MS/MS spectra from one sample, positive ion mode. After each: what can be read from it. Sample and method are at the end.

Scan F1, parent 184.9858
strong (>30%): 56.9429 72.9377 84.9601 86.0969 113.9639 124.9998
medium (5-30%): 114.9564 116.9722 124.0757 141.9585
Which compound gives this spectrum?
Likely inorganic or metal-containing ion. A better scan would help confirm this. Elutes at 41 s.

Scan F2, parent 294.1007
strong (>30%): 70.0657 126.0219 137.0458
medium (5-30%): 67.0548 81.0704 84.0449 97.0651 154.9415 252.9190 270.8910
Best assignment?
Tentative composition C10H17N2O8+. The selected precursor is its M+1 isotope peak. Elutes at 41 s.

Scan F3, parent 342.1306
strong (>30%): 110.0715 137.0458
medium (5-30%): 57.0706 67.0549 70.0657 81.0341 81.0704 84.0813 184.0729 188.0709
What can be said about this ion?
Fragments with one fitting formula: 110.0715 C5H8N3+, 84.0813 C5H10N+, 81.0704 C6H9+, 81.0341 C5H5O+, 70.0657 C4H8N+, 67.0549 C5H7+, 57.0706 C4H9+. Commonly read as 110.0715 (histidine immonium), 84.0813 (lysine or pipecolate immonium), 70.0657 (proline immonium), though other structures fit. Ranked ion formulas (unconfirmed): C15H16N7O3+ 0.17. Elutes at 42 s.

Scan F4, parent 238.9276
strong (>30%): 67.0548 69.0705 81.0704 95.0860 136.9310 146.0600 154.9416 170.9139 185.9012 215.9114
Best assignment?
Likely inorganic or metal-containing ion. A better scan would help confirm this. Elutes at 43 s.

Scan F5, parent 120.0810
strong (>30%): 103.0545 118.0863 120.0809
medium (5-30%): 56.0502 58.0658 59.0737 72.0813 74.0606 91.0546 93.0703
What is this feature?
Ion formula C8H10N+; adduct and structure open. Elutes at 43 s.

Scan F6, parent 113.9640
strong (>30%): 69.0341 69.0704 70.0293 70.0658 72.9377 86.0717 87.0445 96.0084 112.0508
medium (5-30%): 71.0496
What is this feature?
No confident match or formula. Elutes at 44 s.

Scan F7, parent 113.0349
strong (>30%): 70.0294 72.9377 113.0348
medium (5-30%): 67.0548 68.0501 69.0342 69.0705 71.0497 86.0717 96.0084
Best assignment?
Ion formula C4H5N2O2+; adduct and structure open. Elutes at 45 s.

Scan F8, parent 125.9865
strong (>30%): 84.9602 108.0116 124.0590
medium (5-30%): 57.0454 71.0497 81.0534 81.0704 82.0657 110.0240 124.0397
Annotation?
Unknown. Elutes at 45 s.

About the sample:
Species: Mus musculus
Acquired on: Q Exactive
Run details: extract: dichloromethane-methanol (3:1); method: C8 column, positive mode, Q Exactive; material: heart slices
Title: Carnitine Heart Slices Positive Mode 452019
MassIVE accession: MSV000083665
